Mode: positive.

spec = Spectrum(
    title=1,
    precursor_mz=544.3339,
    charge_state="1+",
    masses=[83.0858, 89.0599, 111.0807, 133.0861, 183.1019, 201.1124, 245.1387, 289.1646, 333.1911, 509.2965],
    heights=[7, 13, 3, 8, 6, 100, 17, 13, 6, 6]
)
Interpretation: [M+NH4]+ of C24H46O12; best candidate, uncertain: O=C(CCCCCCC(=O)OCCOCCOCCOCCO)OCCOCCOCCOCCO. Likely class: Fatty Acyls. Eluted at 189 s.
Peak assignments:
- 83.0858 C6H11+
- 89.0599 C4H9O2+
- 133.0861 C6H13O3+
- 183.1019 C10H15O3+
- 201.1124 C10H17O4+
- 245.1387 C12H21O5+
- 289.1646 C14H25O6+
- 509.2965 C24H45O11+ (loss of H2O + NH3)
Possible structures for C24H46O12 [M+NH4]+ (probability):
- O=C(CCCCCCC(=O)OCCOCCOCCOCCO)OCCOCCOCCOCCO: 62%
- something else: 38%

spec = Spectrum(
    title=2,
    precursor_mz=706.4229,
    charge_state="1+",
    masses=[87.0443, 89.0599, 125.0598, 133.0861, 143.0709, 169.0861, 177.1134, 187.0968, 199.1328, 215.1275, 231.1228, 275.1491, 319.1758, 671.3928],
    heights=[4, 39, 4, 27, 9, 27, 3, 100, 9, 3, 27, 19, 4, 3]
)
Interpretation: Ion C31H64NO16+, likely [M+NH4]+ of C31H60O16; structure open. Eluted at 186 s.
Peak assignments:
- 87.0443 C4H7O2+
- 89.0599 C4H9O2+
- 133.0861 C6H13O3+
- 143.0709 C7H11O3+
- 169.0861 C9H13O3+
- 187.0968 C9H15O4+
- 199.1328 C11H19O3+
- 231.1228 C11H19O5+
- 275.1491 C13H23O6+
- 319.1758 C15H27O7+
Possible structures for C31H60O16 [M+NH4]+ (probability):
- O=C(O)CCCCCC(=O)OCCOCCOCCOCCOCCOCCOCCOCCOCCOCCOCCOCCO (in silico): 12%
- O=C(CCCCCC(=O)OCCOCCOCCOCCOCCOCCO)OCCOCCOCCOCCOCCOCCO (in silico): 4%
- something else: 84%

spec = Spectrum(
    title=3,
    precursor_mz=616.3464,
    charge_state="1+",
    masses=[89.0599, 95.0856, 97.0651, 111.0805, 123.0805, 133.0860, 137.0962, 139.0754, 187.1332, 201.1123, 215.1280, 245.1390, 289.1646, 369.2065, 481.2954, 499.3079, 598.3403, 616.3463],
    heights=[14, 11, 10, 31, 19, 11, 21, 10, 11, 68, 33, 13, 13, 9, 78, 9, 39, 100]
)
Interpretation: Small ions: 137.0962 C9H13O+, 133.0860 C6H13O3+, 123.0805 C8H11O+, 111.0805 C7H11O+, 97.0651 C6H9O+, 95.0856 C7H11+, 89.0599 C4H9O2+. Possible markers: 89.0599 (polyethylene glycol unit). Eluted at 191 s.

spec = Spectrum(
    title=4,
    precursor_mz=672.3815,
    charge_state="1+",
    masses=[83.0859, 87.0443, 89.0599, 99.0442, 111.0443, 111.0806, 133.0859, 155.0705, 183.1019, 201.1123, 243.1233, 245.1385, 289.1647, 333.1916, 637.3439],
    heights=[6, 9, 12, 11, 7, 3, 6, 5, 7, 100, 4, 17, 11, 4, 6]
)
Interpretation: Tentative formulas, best first: C30H58NO15+ (100% of fragment height). Top candidate: [M+NH4]+ of C30H54O15. Under C30H58NO15+: peaks explained: 637.3439 C30H53O14+, 289.1647 C14H25O6+, 245.1385 C12H21O5+, 201.1123 C10H17O4+, 183.1019 C10H15O3+, 155.0705 C8H11O3+, 133.0859 C6H13O3+, 111.0443 C6H7O2+, 99.0442 C5H7O2+, 89.0599 C4H9O2+, 87.0443 C4H7O2+, 83.0859 C6H11+. Eluted at 192 s.

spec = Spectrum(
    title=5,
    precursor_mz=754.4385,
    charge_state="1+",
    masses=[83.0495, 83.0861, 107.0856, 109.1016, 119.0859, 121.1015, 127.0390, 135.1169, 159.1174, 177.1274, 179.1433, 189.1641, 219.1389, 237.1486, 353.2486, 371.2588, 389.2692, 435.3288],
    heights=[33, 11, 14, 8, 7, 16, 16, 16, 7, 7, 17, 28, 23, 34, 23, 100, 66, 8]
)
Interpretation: Best ion formula, uncertain: C39H64NO13+. Eluted at 191 s.
Peak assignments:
- 83.0495 C5H7O+
- 83.0861 C6H11+
- 107.0856 C8H11+
- 109.1016 C8H13+
- 119.0859 C9H11+
- 121.1015 C9H13+
- 127.0390 C6H7O3+
- 135.1169 C10H15+
- 159.1174 C12H15+
- 177.1274 C12H17O+
- 179.1433 C12H19O+
- 189.1641 C14H21+
- 219.1389 C14H19O2+
- 237.1486 C14H21O3+
- 353.2486 C24H33O2+
- 371.2588 C24H35O3+
- 389.2692 C24H37O4+

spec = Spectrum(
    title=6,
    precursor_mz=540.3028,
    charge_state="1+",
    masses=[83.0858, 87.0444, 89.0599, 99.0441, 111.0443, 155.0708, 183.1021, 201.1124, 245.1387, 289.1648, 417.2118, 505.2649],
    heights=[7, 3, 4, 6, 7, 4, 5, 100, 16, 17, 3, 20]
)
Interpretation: Tentative formulas, best first: C24H46NO12+ (94% of fragment height). Top candidate: [M+NH4]+ of C24H42O12. Under C24H46NO12+: peaks explained: 505.2649 C24H41O11+, 289.1648 C14H25O6+, 245.1387 C12H21O5+, 201.1124 C10H17O4+, 183.1021 C10H15O3+, 155.0708 C8H11O3+, 111.0443 C6H7O2+, 99.0441 C5H7O2+, 83.0858 C6H11+. Mass differences fit H2O + NH3 to 505.2649. Eluted at 184 s.

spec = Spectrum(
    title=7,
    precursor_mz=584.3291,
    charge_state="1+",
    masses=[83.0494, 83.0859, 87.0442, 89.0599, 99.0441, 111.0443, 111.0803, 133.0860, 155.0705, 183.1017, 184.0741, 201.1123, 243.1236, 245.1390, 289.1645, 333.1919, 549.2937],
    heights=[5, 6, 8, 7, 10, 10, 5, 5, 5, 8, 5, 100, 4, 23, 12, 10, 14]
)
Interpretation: Small ions: 155.0705 C8H11O3+, 111.0803 C7H11O+, 111.0443 C6H7O2+, 99.0441 C5H7O2+, 89.0599 C4H9O2+, 87.0442 C4H7O2+, 83.0859 C6H11+. Eluted at 188 s.

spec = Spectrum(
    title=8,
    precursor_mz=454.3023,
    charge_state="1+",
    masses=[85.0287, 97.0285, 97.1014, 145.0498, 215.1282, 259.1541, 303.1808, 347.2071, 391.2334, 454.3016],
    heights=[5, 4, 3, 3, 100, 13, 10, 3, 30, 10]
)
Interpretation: Ion C21H44NO9+, likely [M+NH4]+ of C21H40O9; structure open. Eluted at 195 s.
Peak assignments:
- 85.0287 C4H5O2+
- 215.1282 C11H19O4+
- 391.2334 C19H35O8+ (loss of C2H9NO)
- 454.3016 C21H44NO9+ precursor

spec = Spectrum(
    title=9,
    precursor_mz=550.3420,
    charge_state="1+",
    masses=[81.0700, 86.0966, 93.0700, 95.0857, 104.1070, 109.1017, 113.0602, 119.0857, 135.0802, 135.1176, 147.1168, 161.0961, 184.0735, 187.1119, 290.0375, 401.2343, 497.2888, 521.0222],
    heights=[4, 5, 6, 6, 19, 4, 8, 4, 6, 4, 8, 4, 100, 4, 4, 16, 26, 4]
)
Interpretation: Tentative formulas, best first: C27H52NO8S+ (81% of fragment height). Under C27H52NO8S+: assigned ions: 401.2343 C21H37O5S+, 187.1119 C13H15O+, 147.1168 C11H15+, 135.0802 C9H11O+, 113.0602 C6H9O2+, 104.1070 C5H14NO+, 95.0857 C7H11+, 93.0700 C7H9+, 86.0966 C5H12N+. Eluted at 189 s.

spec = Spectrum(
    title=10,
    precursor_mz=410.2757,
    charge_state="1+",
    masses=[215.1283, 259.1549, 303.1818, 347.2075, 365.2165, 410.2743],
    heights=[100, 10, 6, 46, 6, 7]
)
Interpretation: Ion C19H40NO8+, likely [M+NH4]+ of C19H36O8; structure open. Eluted at 192 s.
Peak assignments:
- 215.1283 C11H19O4+
- 347.2075 C17H31O7+ (loss of C2H9NO)
- 365.2165 C17H33O8+ (loss of C2H7N)
- 410.2743 C19H40NO8+ precursor

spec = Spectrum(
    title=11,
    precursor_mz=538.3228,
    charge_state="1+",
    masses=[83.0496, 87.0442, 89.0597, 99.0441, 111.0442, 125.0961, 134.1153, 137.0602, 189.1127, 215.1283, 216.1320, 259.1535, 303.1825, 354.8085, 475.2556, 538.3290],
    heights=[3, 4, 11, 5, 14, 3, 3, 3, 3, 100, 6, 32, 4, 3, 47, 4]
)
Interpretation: Small ions: 111.0442 C6H7O2+, 99.0441 C5H7O2+, 89.0597 C4H9O2+. Eluted at 197 s.

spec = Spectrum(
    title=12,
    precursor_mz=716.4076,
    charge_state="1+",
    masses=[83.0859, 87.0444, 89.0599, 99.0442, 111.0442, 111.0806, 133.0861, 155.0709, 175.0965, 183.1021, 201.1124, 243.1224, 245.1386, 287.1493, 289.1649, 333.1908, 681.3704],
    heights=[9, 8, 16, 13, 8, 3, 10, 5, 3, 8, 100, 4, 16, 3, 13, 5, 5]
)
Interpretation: Tentative formulas, best first: C32H62NO16+ (100% of fragment height). Top candidate: [M+NH4]+ of C32H58O16. Under C32H62NO16+: fragment formulas: 681.3704 C32H57O15+, 333.1908 C16H29O7+, 289.1649 C14H25O6+, 245.1386 C12H21O5+, 243.1224 C12H19O5+, 201.1124 C10H17O4+, 183.1021 C10H15O3+, 155.0709 C8H11O3+, 133.0861 C6H13O3+, 111.0442 C6H7O2+, 99.0442 C5H7O2+, 89.0599 C4H9O2+, 87.0444 C4H7O2+, 83.0859 C6H11+. Eluted at 195 s.

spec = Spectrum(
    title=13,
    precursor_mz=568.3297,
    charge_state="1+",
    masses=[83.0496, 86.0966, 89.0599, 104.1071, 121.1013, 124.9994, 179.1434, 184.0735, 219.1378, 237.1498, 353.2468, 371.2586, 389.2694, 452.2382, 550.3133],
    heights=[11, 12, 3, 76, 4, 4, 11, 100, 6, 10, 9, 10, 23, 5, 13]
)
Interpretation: Small ions: 104.1071 C5H14NO+, 86.0966 C5H12N+, 83.0496 C5H7O+. Possible markers: 104.1071 (choline). Eluted at 180 s.

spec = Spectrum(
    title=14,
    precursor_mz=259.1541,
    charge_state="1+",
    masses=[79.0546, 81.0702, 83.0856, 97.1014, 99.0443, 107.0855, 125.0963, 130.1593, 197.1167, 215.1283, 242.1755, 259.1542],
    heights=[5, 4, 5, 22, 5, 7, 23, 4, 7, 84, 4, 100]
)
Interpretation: [M+H]+ of C13H22O5; best candidate, uncertain: 1,4,7-trioxacyclohexadecane-8,16-dione, O=C1CCCCCCCC(=O)OCCOCCO1. Eluted at 181 s.
Peak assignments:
- 79.0546 C6H7+
- 81.0702 C6H9+
- 83.0856 C6H11+
- 97.1014 C7H13+
- 99.0443 C5H7O2+
- 107.0855 C8H11+
- 125.0963 C8H13O+
- 197.1167 C11H17O3+ (loss of C2H6O2)
- 215.1283 C11H19O4+ (loss of C2H4O)
- 259.1542 C13H23O5+ precursor
Possible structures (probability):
- 1,4,7-trioxacyclohexadecane-8,16-dione, O=C1CCCCCCCC(=O)OCCOCCO1 as [M+H]+: 55%
- 9-[2-(2-hydroxyethoxy)ethoxy]-9-oxononanoic acid, O=C(O)CCCCCCCC(=O)OCCOCCO as [M+H-H2O]+: 5%
- bis(2-hydroxyethyl) nonanedioate, O=C(CCCCCCCC(=O)OCCO)OCCO as [M+H-H2O]+: 4%
- something else: 36%

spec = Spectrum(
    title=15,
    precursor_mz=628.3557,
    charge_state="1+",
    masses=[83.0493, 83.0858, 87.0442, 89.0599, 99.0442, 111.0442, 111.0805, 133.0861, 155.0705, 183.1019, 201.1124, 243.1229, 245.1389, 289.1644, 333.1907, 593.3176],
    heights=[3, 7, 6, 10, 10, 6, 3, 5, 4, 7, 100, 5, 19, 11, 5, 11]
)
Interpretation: Tentative formulas, best first: C28H54NO14+ (95% of fragment height). Top candidate: [M+NH4]+ of C28H50O14. Under C28H54NO14+: main product ions: 593.3176 C28H49O13+, 333.1907 C16H29O7+, 289.1644 C14H25O6+, 245.1389 C12H21O5+, 243.1229 C12H19O5+, 201.1124 C10H17O4+, 183.1019 C10H15O3+, 155.0705 C8H11O3+, 133.0861 C6H13O3+, 111.0442 C6H7O2+, 99.0442 C5H7O2+, 89.0599 C4H9O2+, 87.0442 C4H7O2+, 83.0858 C6H11+. Mass differences fit H2O + NH3 to 593.3176. Eluted at 190 s.

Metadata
Species: Cucumis melo
Instrument: Q Exactive
Preparation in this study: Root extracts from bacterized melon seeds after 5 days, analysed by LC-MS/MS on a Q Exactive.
Treatment: uninoculated control
Time: 5 days
Setting: root position: inicio
Material: seed root
Title: Bacterized roots 3
Keywords: bacterial interactions
